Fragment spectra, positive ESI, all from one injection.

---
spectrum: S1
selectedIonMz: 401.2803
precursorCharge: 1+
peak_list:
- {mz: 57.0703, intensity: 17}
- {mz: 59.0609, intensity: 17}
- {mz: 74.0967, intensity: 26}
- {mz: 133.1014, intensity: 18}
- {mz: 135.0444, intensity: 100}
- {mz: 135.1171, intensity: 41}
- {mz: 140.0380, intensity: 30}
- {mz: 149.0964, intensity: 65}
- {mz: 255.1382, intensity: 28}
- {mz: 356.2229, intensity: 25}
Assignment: Likely formula C24H36N2O3 ([M+H]+, ion C24H37N2O3+). (p = 0.80). RT = 5.7 min.
Assigned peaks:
- 356.2229 C22H30NO3+
- 255.1382 C17H19O2+
- 149.0964 C10H13O+
- 135.1171 C10H15+
- 135.0444 C8H7O2+
- 133.1014 C10H13+
- 74.0967 C4H12N+
- 59.0609 C2H7N2+
- 57.0703 C4H9+

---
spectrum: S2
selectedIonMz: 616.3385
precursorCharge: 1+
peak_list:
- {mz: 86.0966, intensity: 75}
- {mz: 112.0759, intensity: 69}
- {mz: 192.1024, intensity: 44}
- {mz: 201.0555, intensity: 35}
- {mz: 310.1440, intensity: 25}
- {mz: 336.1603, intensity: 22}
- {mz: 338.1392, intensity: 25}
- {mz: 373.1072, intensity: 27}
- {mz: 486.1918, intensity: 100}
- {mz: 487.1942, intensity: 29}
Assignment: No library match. Candidate ion formulas, none certain: C36H46N3O6+, score 0.23. Small ions: 112.0759 C6H10NO+, 86.0966 C5H12N+. RT = 5.5 min

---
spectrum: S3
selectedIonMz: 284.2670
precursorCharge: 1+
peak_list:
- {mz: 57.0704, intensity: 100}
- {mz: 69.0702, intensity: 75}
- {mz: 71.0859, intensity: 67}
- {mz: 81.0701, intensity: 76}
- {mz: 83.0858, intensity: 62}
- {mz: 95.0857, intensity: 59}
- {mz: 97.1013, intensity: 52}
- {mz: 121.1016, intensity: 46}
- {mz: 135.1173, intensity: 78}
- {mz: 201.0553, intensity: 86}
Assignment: Tentative composition C18H35O2+. What was isolated is the M+1 isotope of that ion. (p = 0.60). RT = 6.0 min

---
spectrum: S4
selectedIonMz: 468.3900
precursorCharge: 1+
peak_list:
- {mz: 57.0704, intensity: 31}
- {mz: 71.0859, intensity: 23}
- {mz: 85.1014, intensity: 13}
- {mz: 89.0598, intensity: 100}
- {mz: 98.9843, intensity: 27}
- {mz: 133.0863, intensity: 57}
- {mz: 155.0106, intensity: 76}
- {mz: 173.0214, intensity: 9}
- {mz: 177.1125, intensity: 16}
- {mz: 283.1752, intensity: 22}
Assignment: Likely formula C24H50O7 ([M+NH4]+, ion C24H54NO7+). (p = 0.82). RT = 6.0 min.
Assigned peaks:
- 283.1752 C12H27O7+
- 85.1014 C6H13+
- 71.0859 C5H11+
- 57.0704 C4H9+
Candidates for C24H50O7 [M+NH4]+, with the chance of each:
- 0.16 Hexaethylene glycol monododecyl ether, CCCCCCCCCCCCOCCOCCOCCOCCOCCOCCO
- 0.06 CCCCCCCC(CCCC)OCCOCCOCCOCCOCCOCCO
- 0.05 CCCCCCCCCCC(C)OCCOCCOCCOCCOCCOCCO (in silico)
- 0.73 not listed

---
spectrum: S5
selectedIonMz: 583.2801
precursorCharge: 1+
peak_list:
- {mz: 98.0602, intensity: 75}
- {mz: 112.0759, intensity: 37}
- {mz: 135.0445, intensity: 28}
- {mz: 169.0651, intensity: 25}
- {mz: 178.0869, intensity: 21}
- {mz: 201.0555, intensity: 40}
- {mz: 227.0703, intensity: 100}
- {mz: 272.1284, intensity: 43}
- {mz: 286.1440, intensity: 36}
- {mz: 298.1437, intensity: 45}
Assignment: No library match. Candidate ion formulas, none certain: C27H43N4O8S+, score 0.54; C35H39N2O6+, score 0.13. The first would be C27H42N4O8S as [M+H]+. Assuming C27H43N4O8S+: main product ions: 201.0555 C12H9O3+, 178.0869 C10H12NO2+, 135.0445 C8H7O2+, 112.0759 C6H10NO+, 98.0602 C5H8NO+. RT = 5.3 min

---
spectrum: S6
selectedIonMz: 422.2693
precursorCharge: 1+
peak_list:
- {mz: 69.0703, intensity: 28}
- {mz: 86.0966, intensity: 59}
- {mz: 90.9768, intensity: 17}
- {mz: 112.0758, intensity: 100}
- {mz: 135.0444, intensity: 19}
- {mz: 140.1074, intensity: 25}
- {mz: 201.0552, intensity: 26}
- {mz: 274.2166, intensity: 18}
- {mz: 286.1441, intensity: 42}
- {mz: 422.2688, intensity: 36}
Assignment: Likely formula C27H35NO3 ([M+H]+, ion C27H36NO3+). (p = 0.78). RT = 6.4 min.
Assigned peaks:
- 422.2688 precursor
- 286.1441 C17H20NO3+
- 274.2166 C18H28NO+
- 201.0552 C12H9O3+
- 140.1074 C8H14NO+
- 135.0444 C8H7O2+
- 112.0758 C6H10NO+
- 86.0966 C5H12N+
- 69.0703 C5H9+
Candidates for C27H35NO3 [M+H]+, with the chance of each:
- 0.10 CC(C)=CCCC1=CCC(C=Cc2ccc3c(c2)OCO3)C(C(=O)N2CCCCC2)C1 (in silico)
- 0.90 not listed

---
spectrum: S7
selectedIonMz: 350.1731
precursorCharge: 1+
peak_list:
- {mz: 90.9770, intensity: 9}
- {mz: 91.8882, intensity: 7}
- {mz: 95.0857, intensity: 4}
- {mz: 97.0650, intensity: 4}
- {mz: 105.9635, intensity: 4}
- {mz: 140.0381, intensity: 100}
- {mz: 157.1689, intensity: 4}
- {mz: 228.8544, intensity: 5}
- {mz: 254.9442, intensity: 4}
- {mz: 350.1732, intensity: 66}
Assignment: Ion formula C20H25NNaO3+; adduct and structure open. This ion alone may not settle the call. Some main peaks are unassigned, so the spectrum may be mixed. RT = 5.2 min

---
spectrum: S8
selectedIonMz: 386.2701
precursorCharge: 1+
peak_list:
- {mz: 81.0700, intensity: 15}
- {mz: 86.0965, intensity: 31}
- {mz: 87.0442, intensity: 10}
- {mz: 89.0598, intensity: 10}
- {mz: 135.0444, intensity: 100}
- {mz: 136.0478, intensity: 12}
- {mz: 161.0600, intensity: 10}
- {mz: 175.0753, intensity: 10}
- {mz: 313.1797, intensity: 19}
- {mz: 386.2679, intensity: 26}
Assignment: Tentatively CC(C)CNC(=O)C=CCCCCCCCCC=Cc1ccc2c(c1)OCO2 or a related isomer (C24H35NO3, [M+H]+). (p = 0.52). RT = 6.3 min.
Assigned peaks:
- 386.2679 precursor
- 313.1797 C20H25O3+
- 175.0753 C11H11O2+
- 161.0600 C10H9O2+
- 135.0444 C8H7O2+
- 87.0442 C4H7O2+
- 86.0965 C5H12N+
- 81.0700 C6H9+
Candidates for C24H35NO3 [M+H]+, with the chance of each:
- 0.52 CC(C)CNC(=O)C=CCCCCCCCCC=Cc1ccc2c(c1)OCO2
- 0.48 not listed

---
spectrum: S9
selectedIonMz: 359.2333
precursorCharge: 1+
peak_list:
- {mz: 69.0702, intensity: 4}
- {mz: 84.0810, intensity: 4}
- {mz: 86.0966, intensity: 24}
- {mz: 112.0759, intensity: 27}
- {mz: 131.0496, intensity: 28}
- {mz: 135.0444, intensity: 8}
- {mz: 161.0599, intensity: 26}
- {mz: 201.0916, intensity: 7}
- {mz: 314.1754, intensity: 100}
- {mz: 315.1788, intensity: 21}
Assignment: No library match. Candidate ion formulas, none certain: C21H31N2O3+, score 0.69. The first would be C21H30N2O3 as [M+H]+. Assuming C21H31N2O3+: fragments: 314.1754 C19H24NO3+, 201.0916 C13H13O2+, 161.0599 C10H9O2+, 135.0444 C8H7O2+, 131.0496 C9H7O+, 112.0759 C6H10NO+, 86.0966 C5H12N+. Mass differences fit C2H7N to 314.1754. RT = 5.0 min

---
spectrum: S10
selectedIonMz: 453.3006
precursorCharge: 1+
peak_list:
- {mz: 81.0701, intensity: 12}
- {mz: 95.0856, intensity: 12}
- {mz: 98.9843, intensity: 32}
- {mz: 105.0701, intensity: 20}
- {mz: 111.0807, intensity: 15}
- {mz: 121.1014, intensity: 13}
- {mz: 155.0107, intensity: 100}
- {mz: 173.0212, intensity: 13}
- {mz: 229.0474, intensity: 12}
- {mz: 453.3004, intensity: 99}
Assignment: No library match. Formula: undetermined. Small ions: 121.1014 C9H13+, 111.0807 C7H11O+, 105.0701 C8H9+, 95.0856 C7H11+, 81.0701 C6H9+. RT = 5.5 min

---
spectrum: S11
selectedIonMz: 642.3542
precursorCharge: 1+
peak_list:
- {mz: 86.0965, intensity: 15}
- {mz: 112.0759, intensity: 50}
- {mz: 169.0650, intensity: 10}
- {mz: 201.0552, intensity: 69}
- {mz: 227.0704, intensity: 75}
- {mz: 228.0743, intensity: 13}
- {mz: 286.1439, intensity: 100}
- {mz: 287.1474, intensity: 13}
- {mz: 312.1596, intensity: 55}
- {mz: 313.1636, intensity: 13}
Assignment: Likely formula C38H47N3O6 ([M+H]+, ion C38H48N3O6+). (p = 0.77). RT = 5.4 min.
Assigned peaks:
- 312.1596 C19H22NO3+
- 286.1439 C17H20NO3+
- 227.0704 C14H11O3+
- 201.0552 C12H9O3+
- 169.0650 C12H9O+
- 112.0759 C6H10NO+
- 86.0965 C5H12N+

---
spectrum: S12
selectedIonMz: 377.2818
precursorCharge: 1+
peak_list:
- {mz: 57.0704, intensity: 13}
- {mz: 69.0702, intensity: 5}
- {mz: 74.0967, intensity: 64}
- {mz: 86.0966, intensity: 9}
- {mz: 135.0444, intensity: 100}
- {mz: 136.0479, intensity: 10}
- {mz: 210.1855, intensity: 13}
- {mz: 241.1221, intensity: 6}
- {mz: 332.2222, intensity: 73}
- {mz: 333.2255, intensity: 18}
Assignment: Tentative composition C22H37N2O3+. (p = 0.51). RT = 5.4 min.
Assigned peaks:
- 332.2222 C20H30NO3+
- 210.1855 C13H24NO+
- 135.0444 C8H7O2+
- 86.0966 C5H12N+
- 74.0967 C4H12N+
- 69.0702 C5H9+
- 57.0704 C4H9+

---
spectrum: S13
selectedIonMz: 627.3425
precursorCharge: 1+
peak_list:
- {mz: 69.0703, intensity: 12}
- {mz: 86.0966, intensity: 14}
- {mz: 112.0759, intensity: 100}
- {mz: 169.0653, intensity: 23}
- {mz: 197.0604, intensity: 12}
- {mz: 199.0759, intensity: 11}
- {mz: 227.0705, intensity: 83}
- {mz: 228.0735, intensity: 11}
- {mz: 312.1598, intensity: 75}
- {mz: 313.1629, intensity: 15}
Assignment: Tentative composition C38H47N2O6+. This ion alone may not settle the call. (p = 0.61). RT = 5.1 min.
Assigned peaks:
- 312.1598 C19H22NO3+
- 227.0705 C14H11O3+
- 199.0759 C13H11O2+
- 197.0604 C13H9O2+
- 169.0653 C12H9O+
- 112.0759 C6H10NO+
- 86.0966 C5H12N+
- 69.0703 C5H9+

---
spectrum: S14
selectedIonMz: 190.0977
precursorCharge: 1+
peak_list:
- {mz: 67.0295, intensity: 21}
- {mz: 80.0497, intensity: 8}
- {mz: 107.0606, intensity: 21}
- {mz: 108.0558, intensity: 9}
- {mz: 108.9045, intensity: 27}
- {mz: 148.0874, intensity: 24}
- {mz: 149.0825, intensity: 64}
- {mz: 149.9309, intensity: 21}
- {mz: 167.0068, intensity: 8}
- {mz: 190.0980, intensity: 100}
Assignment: Tentative composition C10H12N3O+. This spectrum alone may not be enough to confirm it. RT = 8.2 min

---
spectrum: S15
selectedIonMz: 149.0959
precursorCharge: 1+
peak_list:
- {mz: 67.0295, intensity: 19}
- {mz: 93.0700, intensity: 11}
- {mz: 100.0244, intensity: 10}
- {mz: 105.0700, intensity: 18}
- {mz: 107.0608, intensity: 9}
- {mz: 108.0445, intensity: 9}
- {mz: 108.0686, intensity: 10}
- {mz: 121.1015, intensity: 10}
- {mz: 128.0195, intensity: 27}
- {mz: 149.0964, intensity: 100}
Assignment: Tentative composition C10H13O+. A better scan would help confirm this. RT = 6.5 min

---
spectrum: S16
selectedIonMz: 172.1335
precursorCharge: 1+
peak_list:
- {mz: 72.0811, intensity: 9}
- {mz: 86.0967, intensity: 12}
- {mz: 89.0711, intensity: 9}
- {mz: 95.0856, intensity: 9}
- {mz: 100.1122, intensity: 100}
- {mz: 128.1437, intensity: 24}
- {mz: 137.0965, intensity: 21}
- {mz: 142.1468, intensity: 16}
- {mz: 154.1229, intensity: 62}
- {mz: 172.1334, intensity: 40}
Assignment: [M+H]+ of C9H17NO2; probably gabapentin, NCC1(CC(=O)O)CCCCC1 or a near isomer. (p = 0.88). RT = 5.6 min.
Assigned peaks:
- 172.1334 precursor
- 154.1229 C9H16NO+
- 137.0965 C9H13O+
- 128.1437 C8H18N+
- 100.1122 C6H14N+
- 95.0856 C7H11+
- 86.0967 C5H12N+
- 72.0811 C4H10N+
Candidates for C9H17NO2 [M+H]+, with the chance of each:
- 0.45 gabapentin, NCC1(CC(=O)O)CCCCC1
- 0.55 not listed

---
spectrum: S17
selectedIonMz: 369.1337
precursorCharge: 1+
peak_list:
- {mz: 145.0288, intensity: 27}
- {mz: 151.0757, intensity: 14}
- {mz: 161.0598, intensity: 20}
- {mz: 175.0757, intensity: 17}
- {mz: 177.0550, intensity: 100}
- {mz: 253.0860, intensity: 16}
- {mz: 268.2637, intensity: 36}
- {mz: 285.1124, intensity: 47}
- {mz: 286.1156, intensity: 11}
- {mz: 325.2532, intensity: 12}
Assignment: [M+H]+ of C21H20O6, probably curcumin, COc1cc(C=CC(=O)CC(=O)C=Cc2ccc(O)c(OC)c2)ccc1O. (p = 0.84). RT = 4.7 min.
Assigned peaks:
- 285.1124 C17H17O4+
- 253.0860 C16H13O3+
- 177.0550 C10H9O3+ feruloyl acylium
- 175.0757 C11H11O2+
- 161.0598 C10H9O2+
- 151.0757 C9H11O2+
- 145.0288 C9H5O2+
Candidates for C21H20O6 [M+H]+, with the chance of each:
- 0.84 curcumin, COc1cc(C=CC(=O)CC(=O)C=Cc2ccc(O)c(OC)c2)ccc1O
- 0.16 not listed

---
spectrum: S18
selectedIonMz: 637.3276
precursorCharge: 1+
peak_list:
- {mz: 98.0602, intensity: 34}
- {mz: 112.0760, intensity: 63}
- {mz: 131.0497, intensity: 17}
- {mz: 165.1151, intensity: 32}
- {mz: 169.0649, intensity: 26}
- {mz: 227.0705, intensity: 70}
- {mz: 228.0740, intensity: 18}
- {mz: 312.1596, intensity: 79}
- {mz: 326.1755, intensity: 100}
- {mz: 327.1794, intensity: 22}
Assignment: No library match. Candidate ion formulas, none certain: C39H45N2O6+, score 0.23. Small ions: 112.0760 C6H10NO+, 98.0602 C5H8NO+. RT = 5.1 min

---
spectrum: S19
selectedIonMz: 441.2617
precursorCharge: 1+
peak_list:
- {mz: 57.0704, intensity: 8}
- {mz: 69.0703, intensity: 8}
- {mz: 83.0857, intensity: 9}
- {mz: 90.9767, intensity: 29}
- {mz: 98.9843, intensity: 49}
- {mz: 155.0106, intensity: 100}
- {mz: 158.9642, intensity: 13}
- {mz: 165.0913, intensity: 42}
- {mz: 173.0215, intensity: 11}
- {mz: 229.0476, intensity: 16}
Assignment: Tentatively the lipid LPG O-14:1 (C20H41O8P, [M+H]+). (p = 0.54). RT = 5.3 min.
Assigned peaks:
- 229.0476 C6H14O7P+
- 173.0215 C3H10O6P+
- 165.0913 C10H13O2+
- 155.0106 C3H8O5P+
- 98.9843 H4O4P+
- 83.0857 C6H11+
- 69.0703 C5H9+
- 57.0704 C4H9+

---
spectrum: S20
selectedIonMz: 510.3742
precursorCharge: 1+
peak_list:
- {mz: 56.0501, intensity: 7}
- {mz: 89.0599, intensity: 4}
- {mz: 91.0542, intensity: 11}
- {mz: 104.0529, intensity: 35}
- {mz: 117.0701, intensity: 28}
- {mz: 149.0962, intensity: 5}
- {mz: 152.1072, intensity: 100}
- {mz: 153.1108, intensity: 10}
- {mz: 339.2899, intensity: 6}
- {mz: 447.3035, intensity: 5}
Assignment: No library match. Formula: undetermined. Small ions: 152.1072 C9H14NO+, 149.0962 C10H13O+, 117.0701 C9H9+, 91.0542 C7H7+, 56.0501 C3H6N+. RT = 5.8 min

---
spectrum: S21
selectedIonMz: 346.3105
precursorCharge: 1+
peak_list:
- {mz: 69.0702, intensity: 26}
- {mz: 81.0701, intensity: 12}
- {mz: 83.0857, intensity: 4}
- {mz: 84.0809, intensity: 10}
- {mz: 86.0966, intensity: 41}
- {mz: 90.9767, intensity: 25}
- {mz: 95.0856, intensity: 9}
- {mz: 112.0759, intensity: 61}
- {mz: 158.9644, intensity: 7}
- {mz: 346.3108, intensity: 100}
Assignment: Likely formula C23H39NO ([M+H]+, ion C23H40NO+). (p = 0.94). RT = 7.1 min.
Assigned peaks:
- 346.3108 precursor
- 112.0759 C6H10NO+
- 95.0856 C7H11+
- 86.0966 C5H12N+
- 84.0809 C5H10N+
- 83.0857 C6H11+
- 81.0701 C6H9+
- 69.0702 C5H9+

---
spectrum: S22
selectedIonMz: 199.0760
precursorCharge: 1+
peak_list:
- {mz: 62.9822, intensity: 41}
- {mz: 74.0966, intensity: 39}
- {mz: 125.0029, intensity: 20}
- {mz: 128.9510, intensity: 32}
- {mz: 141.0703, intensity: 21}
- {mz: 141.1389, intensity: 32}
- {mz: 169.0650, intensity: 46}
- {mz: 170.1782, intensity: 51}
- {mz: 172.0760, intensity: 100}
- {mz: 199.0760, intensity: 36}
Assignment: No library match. Formula: undetermined. Mass differences fit CH2O to 169.0650. Small ions: 141.0703 C11H9+, 74.0966 C4H12N+. RT = 5.1 min

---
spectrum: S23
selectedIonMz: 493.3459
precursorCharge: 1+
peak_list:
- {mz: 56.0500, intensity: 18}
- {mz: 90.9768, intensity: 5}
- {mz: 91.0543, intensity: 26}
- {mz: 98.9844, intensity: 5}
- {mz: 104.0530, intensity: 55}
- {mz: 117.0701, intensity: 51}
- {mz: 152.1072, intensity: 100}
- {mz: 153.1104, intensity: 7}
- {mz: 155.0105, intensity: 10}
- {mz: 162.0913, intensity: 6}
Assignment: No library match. Candidate ion formulas, none certain: C28H49N2O3S+, score 0.82. The first would be C28H48N2O3S as [M+H]+. Assuming C28H49N2O3S+: fragment formulas: 162.0913 C10H12NO+, 152.1072 C9H14NO+, 117.0701 C9H9+, 104.0530 C4H10NS+, 91.0543 C7H7+, 56.0500 C3H6N+. RT = 6.3 min

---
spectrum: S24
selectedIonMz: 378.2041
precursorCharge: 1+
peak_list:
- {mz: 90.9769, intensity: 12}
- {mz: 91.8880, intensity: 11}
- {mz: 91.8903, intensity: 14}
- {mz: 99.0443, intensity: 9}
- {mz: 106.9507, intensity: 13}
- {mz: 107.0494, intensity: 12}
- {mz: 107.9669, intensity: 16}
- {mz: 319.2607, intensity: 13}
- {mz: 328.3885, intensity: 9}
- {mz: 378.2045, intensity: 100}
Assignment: Ion formula C22H29NNaO3+; adduct and structure open. This ion alone may not settle the call. RT = 5.7 min

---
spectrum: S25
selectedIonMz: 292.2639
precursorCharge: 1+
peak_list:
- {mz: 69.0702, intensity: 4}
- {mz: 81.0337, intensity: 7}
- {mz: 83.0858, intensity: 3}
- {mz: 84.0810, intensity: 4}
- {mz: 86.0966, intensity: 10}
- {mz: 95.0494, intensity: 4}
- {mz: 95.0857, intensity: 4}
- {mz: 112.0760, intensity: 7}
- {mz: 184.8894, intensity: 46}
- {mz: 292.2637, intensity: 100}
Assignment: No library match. Formula: undetermined. Small ions: 112.0760 C6H10NO+, 95.0857 C7H11+, 95.0494 C6H7O+, 86.0966 C5H12N+, 84.0810 C5H10N+, 83.0858 C6H11+, 81.0337 C5H5O+, 69.0702 C5H9+. RT = 6.7 min

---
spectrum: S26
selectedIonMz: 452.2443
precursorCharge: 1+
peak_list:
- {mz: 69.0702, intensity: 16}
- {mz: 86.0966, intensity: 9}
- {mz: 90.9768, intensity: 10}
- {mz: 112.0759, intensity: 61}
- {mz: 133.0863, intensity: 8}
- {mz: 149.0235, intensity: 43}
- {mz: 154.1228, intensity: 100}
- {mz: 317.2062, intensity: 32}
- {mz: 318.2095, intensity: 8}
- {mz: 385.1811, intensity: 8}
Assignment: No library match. Candidate ion formulas, none certain: C27H34NO5+, score 0.16. Small ions: 154.1228 C9H16NO+, 133.0863 C6H13O3+, 112.0759 C6H10NO+, 86.0966 C5H12N+, 69.0702 C5H9+. RT = 6.3 min

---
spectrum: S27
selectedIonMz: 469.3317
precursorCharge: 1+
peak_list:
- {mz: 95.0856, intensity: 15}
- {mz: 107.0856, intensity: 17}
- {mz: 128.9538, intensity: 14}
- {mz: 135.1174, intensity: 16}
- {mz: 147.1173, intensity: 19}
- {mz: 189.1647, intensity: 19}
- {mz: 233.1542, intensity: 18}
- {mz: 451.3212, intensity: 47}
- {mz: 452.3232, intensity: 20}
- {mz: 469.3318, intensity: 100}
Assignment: Likely formula C30H44O4 ([M+H]+, ion C30H45O4+). (p = 0.85). RT = 4.9 min.
Assigned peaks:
- 469.3318 precursor
- 451.3212 C30H43O3+
- 233.1542 C15H21O2+
- 189.1647 C14H21+
- 147.1173 C11H15+
- 135.1174 C10H15+
- 107.0856 C8H11+
- 95.0856 C7H11+
Candidates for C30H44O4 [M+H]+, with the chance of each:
- 0.46 3-oxoglycyrrhetinic acid, CC1(C(=O)O)CCC2(C)CCC3(C)C(=CC(=O)C4C5(C)CCC(=O)C(C)(C)C5CCC43C)C2C1
- 0.08 Isoglabrolide, CC12CCC3(C)CCC4(C)C(=CC(=O)C5C6(C)CCC(O)C(C)(C)C6CCC54C)C3(C1)OC2=O
- 0.05 Glabrolide, CC12CC(OC1=O)C1(C)CCC3(C)C(=CC(=O)C4C5(C)CCC(O)C(C)(C)C5CCC43C)C1C2
- 0.41 not listed

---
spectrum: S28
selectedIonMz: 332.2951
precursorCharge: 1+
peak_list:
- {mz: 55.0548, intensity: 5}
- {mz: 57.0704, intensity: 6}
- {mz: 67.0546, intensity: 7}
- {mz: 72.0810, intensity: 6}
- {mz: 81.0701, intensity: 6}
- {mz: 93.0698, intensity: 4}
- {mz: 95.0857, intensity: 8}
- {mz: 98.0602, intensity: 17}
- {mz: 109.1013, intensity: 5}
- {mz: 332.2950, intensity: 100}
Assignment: Tentatively the lipid FA 18:3 amide of pyrrolidine (C22H37NO, [M+H]+). (p = 0.66). RT = 7.1 min.
Assigned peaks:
- 332.2950 precursor
- 109.1013 C8H13+
- 98.0602 C5H8NO+
- 95.0857 C7H11+
- 93.0698 C7H9+
- 81.0701 C6H9+
- 72.0810 C4H10N+
- 67.0546 C5H7+
- 57.0704 C4H9+
- 55.0548 C4H7+

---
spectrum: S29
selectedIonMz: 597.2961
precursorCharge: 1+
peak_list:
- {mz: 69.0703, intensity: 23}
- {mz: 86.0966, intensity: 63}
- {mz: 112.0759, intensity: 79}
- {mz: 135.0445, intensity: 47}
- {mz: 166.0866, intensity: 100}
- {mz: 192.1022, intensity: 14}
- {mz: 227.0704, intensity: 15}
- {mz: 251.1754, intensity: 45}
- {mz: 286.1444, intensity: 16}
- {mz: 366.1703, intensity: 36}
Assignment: Tentatively O=C(C1C(C=CC=Cc2ccc3c(c2)OCO3)C(C=Cc2ccc3c(c2)OCO3)C1C(=O)N1CCCCC1)N1CCCCC1 or a related isomer (C36H40N2O6, [M+H]+). (p = 0.52). RT = 5.9 min.
Assigned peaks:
- 366.1703 C22H24NO4+
- 286.1444 C17H20NO3+
- 251.1754 C14H23N2O2+
- 227.0704 C14H11O3+
- 192.1022 C11H14NO2+
- 166.0866 C9H12NO2+
- 135.0445 C8H7O2+
- 112.0759 C6H10NO+
- 86.0966 C5H12N+
- 69.0703 C5H9+
Candidates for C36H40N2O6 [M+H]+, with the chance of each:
- 0.35 O=C(C1C(C=CC=Cc2ccc3c(c2)OCO3)C(C=Cc2ccc3c(c2)OCO3)C1C(=O)N1CCCCC1)N1CCCCC1
- 0.03 O=C(C=CC1C(C=Cc2ccc3c(c2)OCO3)C(C=Cc2ccc3c(c2)OCO3)C1C(=O)N1CCCCC1)N1CCCCC1
- 0.62 not listed

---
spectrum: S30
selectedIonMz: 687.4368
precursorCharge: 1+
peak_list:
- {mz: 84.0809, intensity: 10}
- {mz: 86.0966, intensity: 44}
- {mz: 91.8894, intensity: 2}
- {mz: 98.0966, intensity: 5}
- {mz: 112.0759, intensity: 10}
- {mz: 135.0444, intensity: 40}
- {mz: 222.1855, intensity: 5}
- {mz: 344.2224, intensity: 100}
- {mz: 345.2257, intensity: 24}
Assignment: Tentative composition C42H59N2O6+. This ion alone may not settle the call. (p = 0.65). RT = 5.7 min.
Assigned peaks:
- 344.2224 C21H30NO3+
- 222.1855 C14H24NO+
- 135.0444 C8H7O2+
- 112.0759 C6H10NO+
- 98.0966 C6H12N+
- 86.0966 C5H12N+
- 84.0809 C5H10N+

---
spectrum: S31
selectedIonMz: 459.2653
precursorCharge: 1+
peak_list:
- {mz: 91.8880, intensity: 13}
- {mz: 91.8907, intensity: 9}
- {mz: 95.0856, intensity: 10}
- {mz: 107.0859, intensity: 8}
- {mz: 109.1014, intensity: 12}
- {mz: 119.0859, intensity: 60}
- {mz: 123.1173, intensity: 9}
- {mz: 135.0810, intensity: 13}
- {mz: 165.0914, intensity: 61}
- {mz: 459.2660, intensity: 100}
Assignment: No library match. Candidate ion formulas, none certain: C29H35N2O3+, score 0.16. Small ions: 165.0914 C10H13O2+, 135.0810 C9H11O+, 123.1173 C9H15+, 119.0859 C9H11+, 109.1014 C8H13+, 107.0859 C8H11+, 95.0856 C7H11+. RT = 5.3 min

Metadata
Species: Homo sapiens
Acquired on: Q Exactive
Preparation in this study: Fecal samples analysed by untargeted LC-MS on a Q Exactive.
Clinical group: inflammatory bowel disease
Material: feces
Project: IBD Stool Samples Metabolomics
